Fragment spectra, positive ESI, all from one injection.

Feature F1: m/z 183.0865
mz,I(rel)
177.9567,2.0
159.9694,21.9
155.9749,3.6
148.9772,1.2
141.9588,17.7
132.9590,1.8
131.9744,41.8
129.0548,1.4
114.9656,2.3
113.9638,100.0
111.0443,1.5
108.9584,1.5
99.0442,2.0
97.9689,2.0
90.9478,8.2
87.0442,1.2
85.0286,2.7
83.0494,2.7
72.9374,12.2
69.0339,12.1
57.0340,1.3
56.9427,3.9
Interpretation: Ion formula C6H15O6+; adduct and structure open. Much of the strong signal is not assigned to this ion. Elutes at 0.0 min.

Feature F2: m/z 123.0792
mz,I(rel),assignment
123.0813,26.0,precursor
117.9667,6.5,
116.9669,23.3,
113.9639,17.0,
104.0711,9.1,
100.9547,7.2,
97.0083,20.9,
95.0860,7.1,C7H11+ (loss of CO)
95.0493,100.0,C6H7O+ (loss of C2H4)
90.9478,30.8,
88.0238,25.7,
84.9602,10.3,
81.0705,22.9,C6H9+ (loss of C2H2O)
79.0546,42.8,C6H7+ (loss of C2H4O)
79.0182,56.4,C5H3O+ (loss of C3H8)
72.9374,57.5,
67.0550,28.5,C5H7+ (loss of C3H4O)
64.9280,6.3,
56.9656,19.0,
56.0502,7.1,
55.9351,6.3,
53.9399,18.0,
Interpretation: Tentative composition C8H11O+. Estimated probability 0.73. Elutes at 0.0 min.

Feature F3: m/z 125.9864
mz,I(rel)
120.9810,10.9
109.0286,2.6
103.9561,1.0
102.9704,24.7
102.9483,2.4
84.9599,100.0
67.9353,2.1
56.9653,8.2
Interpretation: Probably not a sample metabolite as such: calcium adduct ion, CaC3H4NO2+. Estimated probability 0.65. Elutes at 0.1 min.

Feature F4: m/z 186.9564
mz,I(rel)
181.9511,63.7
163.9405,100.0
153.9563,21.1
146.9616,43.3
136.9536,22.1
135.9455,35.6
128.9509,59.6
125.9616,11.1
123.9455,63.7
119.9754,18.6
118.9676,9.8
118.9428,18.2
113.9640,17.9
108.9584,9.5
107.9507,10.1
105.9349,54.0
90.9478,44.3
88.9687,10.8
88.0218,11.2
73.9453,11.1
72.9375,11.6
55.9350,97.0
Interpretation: Reads as inorganic or metal-containing ion. Estimated probability 0.80. Elutes at 0.1 min.

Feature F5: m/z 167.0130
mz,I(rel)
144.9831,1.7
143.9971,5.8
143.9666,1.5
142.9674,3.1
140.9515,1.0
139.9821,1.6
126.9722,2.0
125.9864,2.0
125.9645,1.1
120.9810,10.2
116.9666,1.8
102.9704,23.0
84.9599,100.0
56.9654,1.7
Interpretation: Reads as inorganic or metal-containing ion. Estimated probability 0.80. Elutes at 0.1 min.

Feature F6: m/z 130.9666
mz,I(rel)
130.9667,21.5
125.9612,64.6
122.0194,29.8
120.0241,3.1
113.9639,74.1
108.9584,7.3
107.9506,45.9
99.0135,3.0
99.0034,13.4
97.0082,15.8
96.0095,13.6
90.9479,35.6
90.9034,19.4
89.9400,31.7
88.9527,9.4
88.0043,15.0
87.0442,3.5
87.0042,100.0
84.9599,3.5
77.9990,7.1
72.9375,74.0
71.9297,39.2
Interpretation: Probably not a sample metabolite as such: iron adduct ion, FeC2H5NO2+. Estimated probability 0.97. Elutes at 0.1 min.

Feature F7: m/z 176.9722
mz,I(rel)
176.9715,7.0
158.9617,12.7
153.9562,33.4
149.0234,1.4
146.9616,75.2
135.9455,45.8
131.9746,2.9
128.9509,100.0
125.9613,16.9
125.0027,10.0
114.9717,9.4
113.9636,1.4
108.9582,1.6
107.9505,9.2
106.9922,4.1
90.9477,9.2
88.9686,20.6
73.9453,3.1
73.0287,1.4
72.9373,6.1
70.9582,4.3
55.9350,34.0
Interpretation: Reads as inorganic or metal-containing ion. Estimated probability 0.80. Elutes at 0.1 min.

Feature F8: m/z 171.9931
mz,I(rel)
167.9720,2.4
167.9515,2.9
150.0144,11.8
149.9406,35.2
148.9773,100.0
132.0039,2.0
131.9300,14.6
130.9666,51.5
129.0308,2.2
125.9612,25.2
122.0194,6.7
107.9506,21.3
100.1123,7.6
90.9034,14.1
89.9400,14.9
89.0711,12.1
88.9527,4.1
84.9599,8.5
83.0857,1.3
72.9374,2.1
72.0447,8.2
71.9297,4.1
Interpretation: Reads as inorganic or metal-containing ion. Estimated probability 0.80. Elutes at 0.1 min.

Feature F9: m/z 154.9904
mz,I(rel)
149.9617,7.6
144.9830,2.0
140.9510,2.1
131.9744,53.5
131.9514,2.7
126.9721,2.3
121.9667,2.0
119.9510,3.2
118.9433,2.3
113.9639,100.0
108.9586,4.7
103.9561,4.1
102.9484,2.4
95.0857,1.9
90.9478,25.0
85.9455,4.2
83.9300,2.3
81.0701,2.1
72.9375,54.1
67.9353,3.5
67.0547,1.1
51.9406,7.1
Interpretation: Reads as inorganic or metal-containing ion. Estimated probability 0.80. Elutes at 0.1 min.

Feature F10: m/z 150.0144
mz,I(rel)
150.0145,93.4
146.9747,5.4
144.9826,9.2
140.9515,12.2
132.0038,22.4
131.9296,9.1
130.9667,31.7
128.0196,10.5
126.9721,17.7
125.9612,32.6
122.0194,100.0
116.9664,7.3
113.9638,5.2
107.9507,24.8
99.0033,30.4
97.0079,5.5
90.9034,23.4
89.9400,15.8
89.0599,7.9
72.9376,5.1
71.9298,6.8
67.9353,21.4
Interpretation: Losses from the precursor: H2O to 132.0038, CO to 122.0194. Elutes at 0.1 min.

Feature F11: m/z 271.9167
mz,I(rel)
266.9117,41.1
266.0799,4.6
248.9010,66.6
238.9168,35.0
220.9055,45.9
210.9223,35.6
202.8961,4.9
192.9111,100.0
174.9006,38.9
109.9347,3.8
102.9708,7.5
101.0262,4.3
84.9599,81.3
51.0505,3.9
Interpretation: Reads as inorganic or metal-containing ion. Estimated probability 0.80. Elutes at 0.1 min.

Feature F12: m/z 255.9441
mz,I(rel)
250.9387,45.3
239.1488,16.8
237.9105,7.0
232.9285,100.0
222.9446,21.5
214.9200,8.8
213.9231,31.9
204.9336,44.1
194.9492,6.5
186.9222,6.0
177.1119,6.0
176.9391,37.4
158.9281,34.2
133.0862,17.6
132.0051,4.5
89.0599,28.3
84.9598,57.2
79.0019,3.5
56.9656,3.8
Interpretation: Reads as inorganic or metal-containing ion. Estimated probability 0.80. Elutes at 0.1 min.

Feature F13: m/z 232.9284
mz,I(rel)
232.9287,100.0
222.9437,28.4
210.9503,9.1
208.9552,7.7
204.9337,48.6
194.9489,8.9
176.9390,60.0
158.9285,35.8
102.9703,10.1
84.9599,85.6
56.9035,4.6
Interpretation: Reads as inorganic or metal-containing ion. Estimated probability 0.80. Elutes at 0.1 min.

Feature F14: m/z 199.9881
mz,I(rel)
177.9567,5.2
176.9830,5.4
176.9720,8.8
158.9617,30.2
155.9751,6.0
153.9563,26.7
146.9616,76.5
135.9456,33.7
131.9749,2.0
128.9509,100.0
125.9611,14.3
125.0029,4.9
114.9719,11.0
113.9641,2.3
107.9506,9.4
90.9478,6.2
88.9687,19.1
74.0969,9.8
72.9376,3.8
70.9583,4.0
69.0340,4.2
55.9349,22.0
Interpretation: Reads as inorganic or metal-containing ion. Estimated probability 0.80. Elutes at 0.1 min.

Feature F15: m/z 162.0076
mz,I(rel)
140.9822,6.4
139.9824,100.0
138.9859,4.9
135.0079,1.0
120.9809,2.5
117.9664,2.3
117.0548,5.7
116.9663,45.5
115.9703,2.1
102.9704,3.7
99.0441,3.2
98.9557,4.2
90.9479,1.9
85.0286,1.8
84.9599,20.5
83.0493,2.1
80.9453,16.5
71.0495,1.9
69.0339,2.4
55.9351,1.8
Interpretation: Reads as inorganic or metal-containing ion. Estimated probability 0.80. Elutes at 0.2 min.

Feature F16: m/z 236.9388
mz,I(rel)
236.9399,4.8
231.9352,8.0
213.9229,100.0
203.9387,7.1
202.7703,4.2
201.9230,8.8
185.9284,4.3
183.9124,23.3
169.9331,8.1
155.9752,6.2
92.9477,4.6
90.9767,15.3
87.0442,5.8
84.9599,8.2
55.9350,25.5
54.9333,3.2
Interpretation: Reads as inorganic or metal-containing ion. Estimated probability 0.80. Elutes at 0.2 min.

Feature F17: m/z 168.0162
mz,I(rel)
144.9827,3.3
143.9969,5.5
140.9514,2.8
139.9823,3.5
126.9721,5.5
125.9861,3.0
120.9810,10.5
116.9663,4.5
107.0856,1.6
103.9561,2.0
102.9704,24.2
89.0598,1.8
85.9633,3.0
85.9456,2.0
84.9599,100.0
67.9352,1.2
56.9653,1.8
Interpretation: Reads as inorganic or metal-containing ion. Estimated probability 0.80. Elutes at 0.2 min.

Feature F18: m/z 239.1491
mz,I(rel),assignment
239.1483,7.5,precursor
203.0667,6.3,
195.1229,17.6,C8H19O5+ (loss of C2H4O)
167.0448,4.2,
163.8869,3.4,
151.0959,4.2,C6H15O4+ (loss of C4H8O2)
146.9615,4.3,
133.0860,41.0,C6H13O3+ (loss of C4H10O3)
133.0200,3.2,
129.8730,3.4,
128.9507,7.4,
126.9724,4.8,
118.9718,7.2,
117.9593,4.7,
114.0555,3.8,
104.9926,16.0,
99.0194,23.6,
90.9769,7.3,
89.0599,100.0,C4H9O2+ (loss of C6H14O4)
84.9600,4.0,
73.0289,5.7,C3H5O2+ (loss of C7H18O4)
69.0338,6.6,C4H5O+ (loss of C6H18O5)
Interpretation: [M+H]+ of C10H22O6; best candidate, uncertain: pentaethylene glycol, OCCOCCOCCOCCOCCO. Estimated probability 0.53. Elutes at 0.2 min.
Possible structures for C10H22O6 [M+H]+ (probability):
pentaethylene glycol, OCCOCCOCCOCCOCCO, p=0.53
not listed, p=0.47

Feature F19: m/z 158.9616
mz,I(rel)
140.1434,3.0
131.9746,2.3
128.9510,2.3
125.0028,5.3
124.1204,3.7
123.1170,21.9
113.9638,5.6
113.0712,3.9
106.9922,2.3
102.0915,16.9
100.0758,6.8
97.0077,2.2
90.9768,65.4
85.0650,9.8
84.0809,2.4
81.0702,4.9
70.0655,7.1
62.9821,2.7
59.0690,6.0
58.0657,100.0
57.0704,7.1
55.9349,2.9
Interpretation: Reads as inorganic or metal-containing ion. This scan alone may not settle the call. Estimated probability 0.78. Elutes at 0.3 min.

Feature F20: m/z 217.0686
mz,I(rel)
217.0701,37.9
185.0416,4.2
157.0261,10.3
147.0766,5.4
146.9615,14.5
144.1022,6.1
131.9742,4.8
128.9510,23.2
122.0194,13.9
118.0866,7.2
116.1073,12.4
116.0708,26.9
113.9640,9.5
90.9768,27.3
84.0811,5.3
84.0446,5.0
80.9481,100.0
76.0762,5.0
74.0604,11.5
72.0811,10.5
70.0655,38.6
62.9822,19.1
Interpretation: Reads as inorganic or metal-containing ion. This scan alone may not settle the call. Estimated probability 0.78. Elutes at 0.3 min.

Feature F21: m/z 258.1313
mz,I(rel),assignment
258.1307,59.4,precursor
217.0686,2.4,
187.1082,13.2,
172.0658,2.6,
171.0631,100.0,C6H12NaO4+ (loss of C4H9NO)
169.0968,3.2,
155.0681,32.8,C6H12NaO3+ (loss of C4H9NO2)
146.9609,3.1,
144.1021,17.8,C7H14NO2+ (loss of C3H7NaO3)
142.9391,5.8,
142.0865,2.8,
141.1023,5.8,
128.9508,5.1,
122.9243,2.7,
116.0817,49.2,
116.0705,17.3,C5H10NO2+ (loss of C5H11NaO3)
115.0868,4.7,
112.0506,4.9,
98.0964,3.5,
98.0715,3.9,
70.0655,14.5,C4H8N+ (loss of C6H13NaO5)
62.9822,2.7,
Interpretation: Ion C10H21NNaO5+, likely [M+Na]+ of C10H21NO5; structure open. This ion alone may not settle the call. Estimated probability 0.72. Elutes at 0.3 min.

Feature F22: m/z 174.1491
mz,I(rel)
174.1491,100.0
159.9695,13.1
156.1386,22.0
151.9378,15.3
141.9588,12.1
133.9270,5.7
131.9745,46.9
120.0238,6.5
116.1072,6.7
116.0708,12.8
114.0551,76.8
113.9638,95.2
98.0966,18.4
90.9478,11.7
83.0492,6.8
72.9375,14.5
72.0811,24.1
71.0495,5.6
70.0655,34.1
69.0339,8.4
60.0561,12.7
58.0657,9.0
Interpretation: Ion formula C9H20NO2+; adduct and structure open. This ion alone may not settle the call. Much of the strong signal is not assigned to this ion. Elutes at 0.3 min.

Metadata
Source given for the study: environmental samples
Acquired on: Q Exactive
Preparation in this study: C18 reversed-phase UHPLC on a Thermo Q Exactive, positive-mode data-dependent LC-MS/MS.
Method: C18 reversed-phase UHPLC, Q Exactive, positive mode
Title: EMP 500 Metabolomics
